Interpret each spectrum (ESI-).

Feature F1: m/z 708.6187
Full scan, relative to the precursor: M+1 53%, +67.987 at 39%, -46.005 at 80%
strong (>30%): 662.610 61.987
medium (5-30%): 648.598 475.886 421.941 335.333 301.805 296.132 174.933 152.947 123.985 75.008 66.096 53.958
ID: Tentative composition C43H82NO6-. This scan alone may not settle the call. RT = 7.7 min Collision energy 40.

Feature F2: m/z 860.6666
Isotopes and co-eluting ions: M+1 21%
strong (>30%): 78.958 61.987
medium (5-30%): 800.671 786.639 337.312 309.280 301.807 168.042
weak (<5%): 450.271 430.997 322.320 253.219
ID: Tentative composition C48H92NO11-. The selected precursor is its M+2 isotope peak. RT = 7.7 min Collision energy 40.

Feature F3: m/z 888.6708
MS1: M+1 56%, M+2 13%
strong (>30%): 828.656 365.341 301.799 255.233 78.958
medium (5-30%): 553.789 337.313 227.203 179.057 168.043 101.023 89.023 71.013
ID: C49H95NO10P-; most likely C48H94NO8P as [M+HCOO]-. No structure assigned. RT = 7.8 min Collision energy 40.

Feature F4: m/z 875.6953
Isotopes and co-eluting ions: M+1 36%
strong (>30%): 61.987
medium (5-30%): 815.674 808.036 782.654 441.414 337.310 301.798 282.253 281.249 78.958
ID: Ion formula C49H97NO9P-; adduct and structure open. The selected precursor is its M+1 isotope peak. RT = 8.3 min Collision energy 40.

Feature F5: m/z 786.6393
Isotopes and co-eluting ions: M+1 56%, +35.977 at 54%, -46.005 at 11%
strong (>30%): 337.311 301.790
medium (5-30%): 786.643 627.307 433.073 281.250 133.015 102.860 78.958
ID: Tentative composition C45H89NO7P-. (p = 0.76). RT = 8.4 min Collision energy 40.
Assigned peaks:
78.958 = O3P-
337.311 = C22H41O2-
786.643 = C45H89NO7P- (precursor)

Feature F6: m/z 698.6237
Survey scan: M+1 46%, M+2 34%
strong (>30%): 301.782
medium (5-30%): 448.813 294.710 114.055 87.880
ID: Reads as inorganic or metal-containing ion. (p = 0.65). RT = 9.0 min Collision energy 40.

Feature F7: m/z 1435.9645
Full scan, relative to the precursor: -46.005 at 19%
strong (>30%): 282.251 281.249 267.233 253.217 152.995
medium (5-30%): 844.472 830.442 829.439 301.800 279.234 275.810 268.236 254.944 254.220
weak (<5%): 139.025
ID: Tentative composition C78H142NaO17P2-. Another ion of the same compound would help confirm this. (p = 0.64). RT = 9.4 min Collision energy 40.
Assigned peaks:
139.025 = C3H7O6-
253.217 = C16H29O2-
254.944 = C3H6NaO8P2-
267.233 = C17H31O2-
279.234 = C18H31O2-
281.249 = C18H33O2-

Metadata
Sample origin: Homo sapiens
Instrument: Thermo Q Exactive HF hybrid Orbitrap
Study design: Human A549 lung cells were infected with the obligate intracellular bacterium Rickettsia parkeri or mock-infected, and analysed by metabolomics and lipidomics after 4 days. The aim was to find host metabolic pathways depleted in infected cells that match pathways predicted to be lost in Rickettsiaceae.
Treatment: mock infection (DMEM only)
Time: 4 days
Material: A549 cells
Strain: A549
Project: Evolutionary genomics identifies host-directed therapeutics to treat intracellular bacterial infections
